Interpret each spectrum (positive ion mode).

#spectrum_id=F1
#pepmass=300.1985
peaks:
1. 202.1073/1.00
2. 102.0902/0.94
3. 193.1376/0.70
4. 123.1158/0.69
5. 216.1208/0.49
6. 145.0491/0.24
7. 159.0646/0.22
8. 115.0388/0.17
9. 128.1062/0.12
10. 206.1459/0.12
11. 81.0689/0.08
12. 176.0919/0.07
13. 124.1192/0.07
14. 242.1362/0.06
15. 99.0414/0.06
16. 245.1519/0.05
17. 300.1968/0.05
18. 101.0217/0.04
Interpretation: By mass alone: 123.1158 C9H15+, 81.0689 C6H9+. No formula scored well. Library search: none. Retention 2.7 min.

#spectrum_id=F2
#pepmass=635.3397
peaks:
1. 314.1706/1.00 (C14H24N3O5+)
2. 217.1178/0.52
3. 296.1602/0.17 (C14H22N3O4+)
4. 427.2535/0.17 (C20H35N4O6+)
5. 391.2340/0.16
6. 70.0628/0.15
7. 244.1284/0.15 (C10H18N3O4+)
8. 617.3240/0.14 (C30H45N6O8+ (loss of H2O))
9. 195.1140/0.13
10. 419.2252/0.12
11. 209.0879/0.11 (C5H13N4O5+)
12. 183.1489/0.08 (C10H19N2O+)
13. 635.3400/0.07 (C30H47N6O9+ (precursor))
14. 350.2224/0.06
15. 428.2466/0.06 (C19H34N5O6+)
16. 211.1386/0.06 (C6H19N4O4+)
17. 488.2897/0.06
18. 447.1780/0.05
Interpretation: C30H47N6O9+; most likely C30H46N6O9 as [M+H]+. No structure assigned. A better scan would help confirm this. Retention 2.7 min.
Possible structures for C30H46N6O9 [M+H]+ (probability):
CC(C)CC(NC(=O)C1CCCN1C(=O)C1CCC(=O)N1)C(=O)N1CCCC1C(=O)N1CCCC1C(=O)NC(C(=O)O)C(C)O (in silico), p=11%
other, p=89%

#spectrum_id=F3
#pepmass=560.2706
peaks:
1. 245.1124/1.00 (C10H17N2O5+)
2. 169.0964/0.58 (C8H13N2O2+)
3. 560.2708/0.32 (C27H38N5O8+ (precursor))
4. 120.0793/0.30 (C8H10N+)
5. 70.0642/0.18 (C4H8N+)
6. 141.1013/0.18 (C7H13N2O+)
7. 392.1861/0.17 (C24H26NO4+ (loss of C3H12N4O4))
8. 217.1324/0.12 (C13H17N2O+)
9. 148.0567/0.10
10. 317.1653/0.10
11. 298.1596/0.08
12. 246.1117/0.08 (C14H16NO3+)
13. 314.1645/0.07 (C9H24N5O7+)
14. 489.2383/0.07
15. 206.1452/0.05
16. 462.2454/0.05
17. 192.0818/0.05
18. 220.9505/0.05
Interpretation: Likely CC(N)C(=O)N1CCCC1C(=O)NC(Cc1ccccc1)C(=O)N1CCCC1C(=O)NC(CCC(=O)O)C(=O)O or a close isomer (C27H37N5O8, [M+H]+). Retention 2.5 min.
Possible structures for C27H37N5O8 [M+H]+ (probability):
CC(N)C(=O)N1CCCC1C(=O)NC(Cc1ccccc1)C(=O)N1CCCC1C(=O)NC(CCC(=O)O)C(=O)O, p=74%
other, p=26%

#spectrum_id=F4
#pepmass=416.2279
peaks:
1. 202.1070/1.00 (C9H16NO4+)
2. 145.0481/0.53 (C6H9O4+)
3. 216.1207/0.45 (C10H18NO4+)
4. 123.1158/0.30 (C9H15+)
5. 127.0862/0.24
6. 159.0635/0.19 (C7H11O4+)
7. 416.2227/0.15 (C20H34NO8+ (precursor))
8. 229.1262/0.09
9. 102.0955/0.08
10. 128.1051/0.08
11. 84.0804/0.08 (C5H10N+)
12. 306.1739/0.08
13. 169.0675/0.08
14. 295.1931/0.08
15. 162.0742/0.07 (C6H12NO4+)
16. 116.0720/0.06
17. 319.1934/0.06
18. 345.8806/0.06
Interpretation: C20H34NO8+; most likely C20H33NO8 as [M+H]+. No structure assigned. Retention 2.6 min.
Possible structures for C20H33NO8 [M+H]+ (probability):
COC(=O)CCC(=O)OC1CC(C)(C)N(CCOC(=O)CCC(=O)O)C(C)(C)C1 (in silico), p=21%
other, p=79%

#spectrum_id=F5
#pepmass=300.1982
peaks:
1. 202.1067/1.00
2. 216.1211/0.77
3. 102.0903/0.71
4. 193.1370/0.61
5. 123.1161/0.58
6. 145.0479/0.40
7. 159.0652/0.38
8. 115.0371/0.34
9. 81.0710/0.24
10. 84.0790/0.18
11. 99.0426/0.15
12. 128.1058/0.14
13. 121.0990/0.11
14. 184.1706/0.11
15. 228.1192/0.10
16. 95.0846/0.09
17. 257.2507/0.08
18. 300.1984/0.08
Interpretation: Reads as magnesium adduct ion (MgC12H31NO4Na+). Retention 2.7 min.

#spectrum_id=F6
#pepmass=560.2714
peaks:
1. 245.1119/1.00 (C10H17N2O5+)
2. 169.0959/0.47 (C8H13N2O2+)
3. 141.1022/0.32 (C7H13N2O+)
4. 120.0791/0.19 (C8H10N+)
5. 392.1797/0.11 (C19H26N3O6+ (loss of C8H12N2O2))
6. 560.2692/0.09 (C27H38N5O8+ (precursor))
7. 217.1344/0.09
8. 317.1682/0.07 (C14H25N2O6+)
9. 316.1628/0.07 (C17H22N3O3+)
10. 170.1000/0.06
11. 298.1546/0.05 (C17H20N3O2+)
12. 70.0629/0.04
13. 153.0637/0.04
14. 413.2140/0.04
15. 490.2442/0.04
16. 263.1430/0.03
17. 227.1009/0.03
18. 296.1658/0.02
Interpretation: Likely CC(N)C(=O)N1CCCC1C(=O)NC(Cc1ccccc1)C(=O)N1CCCC1C(=O)NC(CCC(=O)O)C(=O)O or a close isomer (C27H37N5O8, [M+H]+). Retention 2.5 min.
Possible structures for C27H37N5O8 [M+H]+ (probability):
CC(N)C(=O)N1CCCC1C(=O)NC(Cc1ccccc1)C(=O)N1CCCC1C(=O)NC(CCC(=O)O)C(=O)O, p=75%
other, p=25%

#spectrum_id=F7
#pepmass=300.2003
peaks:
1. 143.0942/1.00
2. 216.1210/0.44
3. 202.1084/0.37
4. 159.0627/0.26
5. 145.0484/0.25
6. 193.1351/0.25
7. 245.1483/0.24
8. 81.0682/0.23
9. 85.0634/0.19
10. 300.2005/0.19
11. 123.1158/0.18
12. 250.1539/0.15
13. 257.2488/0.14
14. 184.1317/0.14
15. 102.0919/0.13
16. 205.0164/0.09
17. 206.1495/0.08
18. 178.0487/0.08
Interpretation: By mass alone: 102.0919 C5H12NO+. No formula scored well. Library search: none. Retention 2.5 min.

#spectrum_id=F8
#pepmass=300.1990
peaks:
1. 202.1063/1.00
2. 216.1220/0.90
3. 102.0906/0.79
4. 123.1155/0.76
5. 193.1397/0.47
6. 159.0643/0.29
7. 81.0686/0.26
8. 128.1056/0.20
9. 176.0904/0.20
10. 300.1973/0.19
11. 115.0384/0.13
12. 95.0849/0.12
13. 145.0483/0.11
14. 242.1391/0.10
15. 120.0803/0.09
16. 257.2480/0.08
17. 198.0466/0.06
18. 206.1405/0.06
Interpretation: Reads as magnesium adduct ion (MgC12H31NO4Na+). Retention 2.6 min.

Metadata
Organism: Pseudomonas aeruginosa
Mass spectrometer: impact
Study design: Pseudomonas aeruginosa PAO1 was grown statically for 72 h in synthetic cystic fibrosis sputum medium (SCFM1) with or without 0.5% porcine gastric mucin. The study asks how mucin changes secondary metabolite production, including siderophores. Uninoculated medium controls and standard mixes were also run.
Strain: PAO1
Time: 72 h
Medium: SCFM1
Project: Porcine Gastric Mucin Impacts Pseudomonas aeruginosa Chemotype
